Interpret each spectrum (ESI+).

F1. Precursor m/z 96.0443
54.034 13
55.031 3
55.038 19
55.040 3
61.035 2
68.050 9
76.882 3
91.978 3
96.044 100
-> The ion is C5H6NO+. The spectrum may be mixed. Eluted at 1145 s. CE 53.

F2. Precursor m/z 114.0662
52.957 1
72.045 1 C3H6NO+
86.071 7 C3H8N3+
104.082 2
114.066 100 C4H8N3O+ precursor
-> Likely Creatinine, CN1CC(=O)NC1=N (C4H7N3O, [M+H]+). Estimated probability 0.71. Eluted at 1147 s. CE 53.
Possible structures (probability): Creatinine, CN1CC(=O)NC1=N as [M+H]+, p=0.71; Creatine, CN(CC(=O)O)C(=N)N as [M+H-H2O]+, p=0.05; none of these, p=0.24

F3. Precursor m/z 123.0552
53.918 4
75.013 3
78.034 5 C5H4N+
80.050 42 C5H6N+
84.096 3
91.999 6
92.005 3
96.044 16 C5H6NO+
123.055 100 C6H7N2O+ precursor
-> Likely Nicotinamide, NC(=O)c1cccnc1 or a close isomer (C6H6N2O, [M+H]+). Likely class: Pyridines and derivatives. Estimated probability 0.70. Eluted at 1148 s. CE 53.
Possible structures for C6H6N2O [M+H]+ (probability): Nicotinamide, NC(=O)c1cccnc1, p=0.43; none of these, p=0.57

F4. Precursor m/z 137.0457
55.030 8 C2H3N2+
61.970 6
82.040 10 C3H4N3+
96.044 31
105.988 7
110.035 17 C4H4N3O+
119.035 11 C5H3N4+
137.046 100 C5H5N4O+ precursor
-> Likely Hypoxanthine, Oc1ncnc2nc[nH]c12 (C5H4N4O, [M+H]+). Likely class: Imidazopyrimidines. Estimated probability 0.75. Eluted at 1148 s. CE 53.
Possible structures for C5H4N4O [M+H]+ (probability): Hypoxanthine, Oc1ncnc2nc[nH]c12, p=0.75; Allopurinol, Oc1ncnc2n[nH]cc12, p=0.05; none of these, p=0.20

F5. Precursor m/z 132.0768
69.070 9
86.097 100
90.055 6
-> The ion is C4H10N3O2+. Some main peaks are unassigned, so the spectrum may be mixed. The spectrum may be mixed. Eluted at 1148 s. CE 53.

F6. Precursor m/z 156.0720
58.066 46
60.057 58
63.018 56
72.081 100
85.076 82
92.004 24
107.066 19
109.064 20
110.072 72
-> Fragments with one fitting formula: 85.076 C4H9N2+. The spectrum may be mixed. Eluted at 1148 s. CE 53.

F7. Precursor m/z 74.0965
53.003 1
56.050 10
57.034 3
57.070 18 C4H9+
74.097 100 C4H12N+ precursor
-> The ion is C4H12N+. Likely class: Organonitrogen compounds. Estimated probability 1.00. Eluted at 1150 s. CE 53.

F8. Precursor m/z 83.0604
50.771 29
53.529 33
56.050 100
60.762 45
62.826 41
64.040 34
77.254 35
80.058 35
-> Ion C4H7N2+, likely [M+H]+ of C4H6N2; structure open. Some main peaks are unassigned, so the spectrum may be mixed. Eluted at 1151 s. CE 53.

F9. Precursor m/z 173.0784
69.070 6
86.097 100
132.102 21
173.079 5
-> No confident match or formula. Eluted at 1151 s. CE 53.

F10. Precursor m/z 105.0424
63.810 8
64.016 100 C2H3NNa+
68.639 8
71.550 8
89.272 9
92.713 9
93.546 8
96.617 9
-> The ion is C4H6N2Na+. This ion alone may not settle the call. Estimated probability 0.98. Eluted at 1154 s. CE 53.

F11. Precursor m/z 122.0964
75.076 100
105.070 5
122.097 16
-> Tentative composition C8H12N+. Some main peaks are unassigned, so the spectrum may be mixed. The spectrum may be mixed. Eluted at 1154 s. CE 53.

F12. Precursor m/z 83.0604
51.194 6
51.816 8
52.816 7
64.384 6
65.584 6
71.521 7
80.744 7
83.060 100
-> The ion is C4H7N2+. A better scan would help confirm this. Eluted at 1157 s. CE 53.

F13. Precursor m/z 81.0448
53.998 30
54.034 100 C3H4N+
81.045 59 C4H5N2+ precursor
-> Ion C4H5N2+, likely [M+H]+ of C4H4N2; structure open. Estimated probability 0.88. Eluted at 1157 s. CE 53.
Possible structures for C4H4N2 [M+H]+ (probability): Pyrimidine, c1cncnc1, p=0.29; Pyridazine, c1ccnnc1, p=0.07; Pyrazine, c1cnccn1, p=0.07; none of these, p=0.57

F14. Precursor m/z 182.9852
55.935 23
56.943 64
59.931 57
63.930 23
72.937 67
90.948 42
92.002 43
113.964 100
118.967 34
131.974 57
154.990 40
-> Reads as inorganic or metal-containing ion. Estimated probability 0.80. Eluted at 1157 s. CE 53.

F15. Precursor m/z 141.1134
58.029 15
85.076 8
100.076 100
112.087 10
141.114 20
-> The ion is C6H13N4+. Eluted at 1157 s. CE 53.

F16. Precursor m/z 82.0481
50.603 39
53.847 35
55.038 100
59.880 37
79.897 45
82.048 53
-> The ion is C4H5N2+. The selected precursor is its M+1 isotope peak. Eluted at 1157 s. CE 53.

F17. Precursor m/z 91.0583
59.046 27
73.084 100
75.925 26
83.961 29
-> Tentative composition C3H8NO2+. The selected precursor is its M+1 isotope peak. The spectrum may be mixed. Eluted at 1158 s. CE 53.

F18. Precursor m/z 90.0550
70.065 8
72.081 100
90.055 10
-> Tentative composition C3H8NO2+. Some main peaks are unassigned, so the spectrum may be mixed. Eluted at 1160 s. CE 53.

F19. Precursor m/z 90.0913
70.065 10
72.081 100 C4H10N+
90.091 60 C4H12NO+ precursor
-> Likely Dimethylethanolamine, CN(C)CCO (C4H11NO, [M+H]+). Likely class: Organonitrogen compounds. Estimated probability 0.77. The spectrum may be mixed. Eluted at 1160 s. CE 53.
Possible structures for C4H11NO [M+H]+ (probability): Dimethylethanolamine, CN(C)CCO, p=0.77; none of these, p=0.23

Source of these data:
Acquired on: Thermo Q Exactive Orbitrap
Study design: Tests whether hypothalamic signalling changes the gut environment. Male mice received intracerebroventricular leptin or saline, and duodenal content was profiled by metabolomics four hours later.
Run type: pooled QC
This injection: chromatography: HILIC; Merck SeQuant ZIC-HILIC (150 x 2.1 mm, 5 µm); material: Duodenum
Project: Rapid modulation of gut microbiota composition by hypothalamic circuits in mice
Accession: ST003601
